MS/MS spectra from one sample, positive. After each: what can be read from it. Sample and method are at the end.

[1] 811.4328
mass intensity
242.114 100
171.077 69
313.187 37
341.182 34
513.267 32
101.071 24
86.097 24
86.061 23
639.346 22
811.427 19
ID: Small ions: 171.077 C7H11N2O3+, 101.071 C4H9N2O+, 86.097 C5H12N+, 86.061 C4H8NO+. Possible markers: 86.097 (leucine or isoleucine immonium). It comes off at 142 s.

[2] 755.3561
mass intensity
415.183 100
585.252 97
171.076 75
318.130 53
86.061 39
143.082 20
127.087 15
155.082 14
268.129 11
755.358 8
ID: Small ions: 171.076 C7H11N2O3+, 155.082 C7H11N2O2+, 143.082 C6H11N2O2+, 127.087 C6H11N2O+, 86.061 C4H8NO+. Candidate ion formulas, none certain: C31H55N4O17+ (score 0.23, explains 100%). It comes off at 144 s.

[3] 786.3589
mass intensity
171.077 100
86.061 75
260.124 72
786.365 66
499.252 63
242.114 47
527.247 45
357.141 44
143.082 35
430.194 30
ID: Small ions: 171.077 C7H11N2O3+, 143.082 C6H11N2O2+, 86.061 C4H8NO+. It comes off at 145 s.

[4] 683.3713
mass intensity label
683.372 100 precursor
155.082 74 C7H11N2O2+
169.134 54 C9H17N2O+
272.161 50 C12H22N3O4+
127.087 50 C6H11N2O+
238.119 40 C11H16N3O3+
197.129 33 C10H17N2O2+
527.283 31 C23H39N6O8+ (C7H12N2O2 lost)
254.150 30 C12H20N3O3+
329.182 24
ID: C30H51N8O10+; most likely C30H50N8O10 as [M+H]+. No structure assigned. Confidence 0.85. It comes off at 146 s.
Chance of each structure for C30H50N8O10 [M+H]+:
- CC(C)C(N)C(=O)NCC(=O)N1CCCC1C(=O)NC(C(=O)NCC(=O)N1CCCC1C(=O)NC(C(=O)NCC(=O)O)C(C)C)C(C)O (in silico) (18%)
- other (82%)

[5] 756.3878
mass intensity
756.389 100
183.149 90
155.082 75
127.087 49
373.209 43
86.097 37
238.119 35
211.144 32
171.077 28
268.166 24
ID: Small ions: 171.077 C7H11N2O3+, 155.082 C7H11N2O2+, 127.087 C6H11N2O+, 86.097 C5H12N+. Possible markers: 86.097 (leucine or isoleucine immonium). Candidate ion formulas, none certain: C31H58N5O16+ (score 0.09, explains 100%). It comes off at 147 s.

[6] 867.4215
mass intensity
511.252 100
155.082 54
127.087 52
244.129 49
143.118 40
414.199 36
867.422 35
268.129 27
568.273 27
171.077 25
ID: Small ions: 171.077 C7H11N2O3+, 155.082 C7H11N2O2+, 143.118 C7H15N2O+, 127.087 C6H11N2O+. It comes off at 147 s.

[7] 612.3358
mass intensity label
442.230 100 C19H32N5O7+ (C8H14N2O2 lost)
169.134 52 C9H17N2O+
272.161 41 C12H22N3O4+
171.077 36 C7H11N2O3+
339.203 30
197.129 24 C10H17N2O2+
367.198 23
155.082 16 C7H11N2O2+
86.061 15 C4H8NO+
268.129 13 C12H18N3O4+
ID: Tentative composition C27H46N7O9+. Confidence 0.60. It comes off at 148 s.

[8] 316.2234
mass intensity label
171.149 100 C9H19N2O+ (C6H11NO3 lost)
199.144 47 C10H19N2O2+ (C5H11NO2 lost)
217.155 21 C10H21N2O3+ (C5H9NO lost)
186.091 8
118.087 4
86.097 3
85.029 2
316.223 2 precursor
ID: [M+H]+ of C15H29N3O4; a weak lead is CC(C)C(N)C(=O)NC(C(=O)NC(C(=O)O)C(C)C)C(C)C or something close to it. Confidence 0.51. It comes off at 148 s.
Chance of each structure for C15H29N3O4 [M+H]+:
- CC(C)C(N)C(=O)NC(C(=O)NC(C(=O)O)C(C)C)C(C)C (44%)
- other (56%)

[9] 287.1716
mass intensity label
287.171 100 precursor
174.087 19 C6H12N3O3+ (C6H11NO lost)
227.139 18 C11H19N2O3+ (CH4N2O lost)
112.087 17 C5H10N3+ (C7H13NO4 lost)
128.071 14 C6H10NO2+ (C6H13N3O2 lost)
228.123 12 C11H18NO4+ (CH5N3 lost)
116.071 10 C5H10NO2+ (C7H13N3O2 lost)
181.134 9 C10H17N2O+ (C2H6N2O3 lost)
158.093 7 C6H12N3O2+ (C6H11NO2 lost)
175.119 6 C6H15N4O2+ (C6H8O2 lost)
ID: C12H23N4O4+; most likely C12H22N4O4 as [M+H]+. No structure assigned. Class: Carboxylic acids and derivatives. A better scan would help confirm this. Confidence 0.85. It comes off at 149 s.

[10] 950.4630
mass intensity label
155.082 100 C7H11N2O2+
608.305 94
127.087 89 C6H11N2O+
171.077 88 C7H11N2O3+
173.092 85 C7H13N2O3+
950.463 75 precursor
268.129 66 C12H18N3O4+
129.103 60 C6H13N2O+
86.061 51 C4H8NO+
226.119 46 C10H16N3O3+
ID: Tentative composition C41H64N11O15+. Another ion of the same compound would help confirm this. Confidence 0.52. It comes off at 151 s.

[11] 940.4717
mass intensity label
242.114 100 C10H16N3O4+
171.077 75 C7H11N2O3+
313.187 35
155.082 29 C7H11N2O2+
244.129 28 C10H18N3O4+
86.061 25 C4H8NO+
341.182 25
127.087 23 C6H11N2O+
188.103 21 C7H14N3O3+
641.326 21
ID: Tentative composition C40H66N11O15+. Confidence 0.54. It comes off at 152 s.

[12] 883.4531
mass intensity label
242.114 100 C10H16N3O4+
171.077 64 C7H11N2O3+
313.187 34
187.108 32 C8H15N2O3+
341.182 24
584.305 24
640.331 20
188.103 19 C7H14N3O3+
86.061 17 C4H8NO+
883.452 16 precursor
ID: Tentative composition C38H63N10O14+. Confidence 0.52. It comes off at 152 s.

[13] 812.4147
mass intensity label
242.114 100 C10H16N3O4+
171.077 63 C7H11N2O3+
313.187 36
341.182 30
513.267 26
640.331 23 C28H46N7O10+ (C7H12N2O3 lost)
812.415 19 precursor
86.061 17 C4H8NO+
173.092 16 C7H13N2O3+
188.103 16 C7H14N3O3+
ID: Tentative composition C35H58N9O13+. Confidence 0.56. It comes off at 152 s.

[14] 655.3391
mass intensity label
286.140 100 C12H20N3O5+
116.071 39 C5H10NO2+
171.076 32 C7H11N2O3+
173.092 30 C7H13N2O3+
86.061 17 C4H8NO+
342.214 15
143.082 12 C6H11N2O2+
197.129 11 C10H17N2O2+
169.134 11 C9H17N2O+
155.082 9 C7H11N2O2+
ID: C28H47N8O10+; most likely C28H46N8O10 as [M+H]+. No structure assigned. Confidence 0.86. It comes off at 153 s.

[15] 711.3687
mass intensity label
169.134 100 C9H17N2O+
155.082 80 C7H11N2O2+
272.160 48 C12H22N3O4+
127.087 47 C6H11N2O+
329.182 40
254.150 38 C12H20N3O3+
337.187 33
197.129 30 C10H17N2O2+
266.114 25 C12H16N3O4+
711.368 25 precursor
ID: C31H51N8O11+; most likely C31H50N8O11 as [M+H]+. No structure assigned. Confidence 0.79. It comes off at 154 s.

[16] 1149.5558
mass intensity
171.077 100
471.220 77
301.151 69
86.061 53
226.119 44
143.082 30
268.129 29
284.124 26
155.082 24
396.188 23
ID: Small ions: 171.077 C7H11N2O3+, 155.082 C7H11N2O2+, 143.082 C6H11N2O2+, 86.061 C4H8NO+. It comes off at 155 s.

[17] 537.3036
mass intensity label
155.082 100 C7H11N2O2+
183.149 96 C10H19N2O+
537.303 93 precursor
337.223 49
127.087 34 C6H11N2O+
422.240 33 C20H32N5O5+ (C5H9NO2 lost)
173.092 31 C7H13N2O3+
365.218 30 C18H29N4O4+ (C7H12N2O3 lost)
136.076 27 C8H10NO+
252.134 23 C12H18N3O3+
ID: [M+H]+ of C25H40N6O7; a weak lead is CCC(C)C(NC(=O)C1CCCN1C(=O)CNC(=O)C1CCCN1)C(=O)NCC(=O)N1CCCC1C(=O)O or something close to it. Class: Polypeptides. Confidence 0.52. It comes off at 156 s.
Chance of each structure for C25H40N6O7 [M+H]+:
- CCC(C)C(NC(=O)C1CCCN1C(=O)CNC(=O)C1CCCN1)C(=O)NCC(=O)N1CCCC1C(=O)O (29%)
- CC(C)CC(NC(=O)C1CCCN1C(=O)CNC(=O)C1CCCN1)C(=O)NCC(=O)N1CCCC1C(=O)O (in silico) (7%)
- other (64%)

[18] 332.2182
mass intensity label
173.129 100 C8H17N2O2+ (C7H13NO3 lost)
86.097 28 C5H12N+
201.123 18 C9H17N2O3+ (C6H13NO2 lost)
128.107 7 C7H14NO+
87.056 7 C3H7N2O+
132.102 4
105.066 2
ID: [M+H]+ of C15H29N3O5; a weak lead is Ser-Ile-Leu, CCC(C)C(NC(=O)C(N)CO)C(=O)NC(CC(C)C)C(=O)O or something close to it. Class: Carboxylic acids and derivatives. Confidence 0.51. It comes off at 157 s.
Chance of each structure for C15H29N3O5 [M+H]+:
- Ser-Ile-Ile, CCC(C)C(NC(=O)C(NC(=O)C(N)CO)C(C)CC)C(=O)O (16%)
- Ser-Ile-Leu, CCC(C)C(NC(=O)C(N)CO)C(=O)NC(CC(C)C)C(=O)O (10%)
- Ser-Leu-Leu, CC(C)CC(NC(=O)C(CC(C)C)NC(=O)C(N)CO)C(=O)O (4%)
- Ser-Leu-Ile, CCC(C)C(NC(=O)C(CC(C)C)NC(=O)C(N)CO)C(=O)O (4%)
- other (66%)

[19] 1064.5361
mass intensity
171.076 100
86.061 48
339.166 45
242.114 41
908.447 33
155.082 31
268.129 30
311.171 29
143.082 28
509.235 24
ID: Small ions: 171.076 C7H11N2O3+, 155.082 C7H11N2O2+, 143.082 C6H11N2O2+, 86.061 C4H8NO+. It comes off at 157 s.

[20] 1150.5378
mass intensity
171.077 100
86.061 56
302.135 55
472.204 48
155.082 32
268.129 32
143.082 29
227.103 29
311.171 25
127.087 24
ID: Small ions: 171.077 C7H11N2O3+, 155.082 C7H11N2O2+, 143.082 C6H11N2O2+, 127.087 C6H11N2O+, 86.061 C4H8NO+. It comes off at 159 s.

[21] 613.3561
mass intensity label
231.170 100 C11H23N2O3+
337.187 86
215.139 81 C10H19N2O3+
86.097 55 C5H12N+
266.114 46 C12H16N3O4+
169.134 38 C9H17N2O+
383.193 34 C17H27N4O6+
365.182 19
155.082 10 C7H11N2O2+
132.102 9 C6H14NO2+
ID: Tentative composition C28H49N6O9+. A better scan would help confirm this. Confidence 0.66. It comes off at 159 s.

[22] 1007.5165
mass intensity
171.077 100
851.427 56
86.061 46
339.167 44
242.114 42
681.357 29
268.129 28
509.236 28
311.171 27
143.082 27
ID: Small ions: 171.077 C7H11N2O3+, 143.082 C6H11N2O2+, 86.061 C4H8NO+. It comes off at 160 s.

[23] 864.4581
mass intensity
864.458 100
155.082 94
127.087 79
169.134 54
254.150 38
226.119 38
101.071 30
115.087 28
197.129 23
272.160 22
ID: Small ions: 169.134 C9H17N2O+, 155.082 C7H11N2O2+, 127.087 C6H11N2O+, 115.087 C5H11N2O+, 101.071 C4H9N2O+. It comes off at 162 s.

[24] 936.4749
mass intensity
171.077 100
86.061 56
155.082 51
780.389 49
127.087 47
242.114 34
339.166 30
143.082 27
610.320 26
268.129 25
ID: Small ions: 171.077 C7H11N2O3+, 155.082 C7H11N2O2+, 143.082 C6H11N2O2+, 127.087 C6H11N2O+, 86.061 C4H8NO+. It comes off at 163 s.

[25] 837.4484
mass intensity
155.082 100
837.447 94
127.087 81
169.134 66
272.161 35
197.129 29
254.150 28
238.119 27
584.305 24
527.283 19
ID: Small ions: 169.134 C9H17N2O+, 155.082 C7H11N2O2+, 127.087 C6H11N2O+. It comes off at 163 s.

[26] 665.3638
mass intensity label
665.362 100 precursor
183.149 63 C10H19N2O+
155.082 61 C7H11N2O2+
127.087 50 C6H11N2O+
173.092 39 C7H13N2O3+
493.277 38 C23H37N6O6+ (C7H12N2O3 lost)
550.299 28 C25H40N7O7+ (C5H9NO2 lost)
226.119 22 C10H16N3O3+
268.166 22 C13H22N3O3+
383.229 22
ID: C30H49N8O9+; most likely C30H48N8O9 as [M+H]+. No structure assigned. Confidence 0.77. It comes off at 164 s.

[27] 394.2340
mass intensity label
185.165 100 C10H21N2O+
86.097 86 C5H12N+
213.160 36 C11H21N2O2+ (C9H11NO3 lost)
136.076 16 C8H10NO+
182.081 13 C9H12NO3+
281.149 9 C14H21N2O4+ (C6H11NO lost)
310.184 7
165.055 6 C9H9O3+
84.081 4 C5H10N+
249.160 4
ID: [M+H]+ of C20H31N3O5; a weak lead is Tyr-Val-Ile, CCC(C)C(NC(=O)C(NC(=O)C(N)Cc1ccc(O)cc1)C(C)C)C(=O)O or something close to it. A better scan would help confirm this. Confidence 0.51. It comes off at 165 s.
Chance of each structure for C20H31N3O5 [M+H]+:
- Tyr-Val-Leu, CC(C)CC(NC(=O)C(NC(=O)C(N)Cc1ccc(O)cc1)C(C)C)C(=O)O (9%)
- Tyr-Val-Ile, CCC(C)C(NC(=O)C(NC(=O)C(N)Cc1ccc(O)cc1)C(C)C)C(=O)O (6%)
- other (85%)

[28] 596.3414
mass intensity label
155.082 100 C7H11N2O2+
127.087 73 C6H11N2O+
596.341 55 precursor
272.160 42 C12H22N3O4+
329.182 35 C14H25N4O5+
169.134 32 C9H17N2O+
254.150 28 C12H20N3O3+
197.129 22 C10H17N2O2+
521.308 17 C25H41N6O6+ (C2H5NO2 lost)
250.155 14 C13H20N3O2+
ID: C27H46N7O8+; most likely C27H45N7O8 as [M+H]+. No structure assigned. Confidence 0.77. It comes off at 165 s.

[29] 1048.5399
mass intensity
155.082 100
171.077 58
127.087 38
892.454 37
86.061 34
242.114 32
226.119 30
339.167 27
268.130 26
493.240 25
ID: Small ions: 171.077 C7H11N2O3+, 155.082 C7H11N2O2+, 127.087 C6H11N2O+, 86.061 C4H8NO+. It comes off at 167 s.

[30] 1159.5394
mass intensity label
242.114 100 C10H16N3O4+
171.077 88 C7H11N2O3+
86.061 41 C4H8NO+
388.183 40
268.129 35 C12H18N3O4+
285.156 32
339.166 30
143.082 30 C6H11N2O2+
127.087 30 C6H11N2O+
311.171 29
ID: Tentative composition C50H75N14O18+. Confidence 0.51. It comes off at 167 s.

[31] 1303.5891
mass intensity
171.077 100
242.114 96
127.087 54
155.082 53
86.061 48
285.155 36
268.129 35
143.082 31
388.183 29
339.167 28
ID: Small ions: 171.077 C7H11N2O3+, 155.082 C7H11N2O2+, 143.082 C6H11N2O2+, 127.087 C6H11N2O+, 86.061 C4H8NO+. It comes off at 168 s.

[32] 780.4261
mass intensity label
780.426 100 precursor
155.082 88 C7H11N2O2+
127.087 81 C6H11N2O+
215.139 79 C10H19N2O3+
527.283 32 C23H39N6O8+
272.161 30 C12H22N3O4+
169.134 30 C9H17N2O+
238.119 22 C11H16N3O3+
470.261 19
256.129 15 C11H18N3O4+
ID: C35H58N9O11+; most likely C35H57N9O11 as [M+H]+. No structure assigned. Confidence 0.78. It comes off at 168 s.
Chance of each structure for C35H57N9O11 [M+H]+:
- CC(C)C(NC(=O)C1CCCN1C(=O)CNC(=O)C(NC(=O)C1CCCN1C(=O)CNC(=O)C(NC(=O)C1CCCN1C(=O)CN)C(C)C)C(C)O)C(=O)O (in silico) (21%)
- other (79%)

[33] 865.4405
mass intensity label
155.082 100 C7H11N2O2+
865.443 92 precursor
127.087 78 C6H11N2O+
169.134 55 C9H17N2O+
284.125 30 C12H18N3O5+
254.150 27 C12H20N3O3+
181.134 22 C10H17N2O+
171.077 21 C7H11N2O3+
197.129 21 C10H17N2O2+
187.072 19 C7H11N2O4+
ID: Tentative composition C38H61N10O13+. Confidence 0.57. It comes off at 168 s.

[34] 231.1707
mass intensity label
86.097 100 C5H12N+ (C6H11NO3 lost)
158.096 17
231.170 12 precursor
132.102 9 C6H14NO2+ (C5H9NO lost)
185.165 6 C10H21N2O+ (CH2O2 lost)
214.086 5
188.071 5
168.081 3
118.087 3
130.065 3
ID: [M+H]+ of C11H22N2O3; a weak lead is H-Ile-Val-OH, CCC(C)C(N)C(=O)NC(C(=O)O)C(C)C or something close to it. Class: Carboxylic acids and derivatives. Confidence 0.55. It comes off at 169 s.
Chance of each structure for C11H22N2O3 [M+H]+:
- H-Ile-Val-OH, CCC(C)C(N)C(=O)NC(C(=O)O)C(C)C (25%)
- Leucylvaline, CC(C)CC(N)C(=O)NC(C(=O)O)C(C)C (6%)
- other (69%)

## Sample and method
Instrument: Q Exactive
Extract: PPL SPE, acidified to pH 2
Method: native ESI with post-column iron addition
Medium: iron-supplemented medium
Run type: medium control
Project: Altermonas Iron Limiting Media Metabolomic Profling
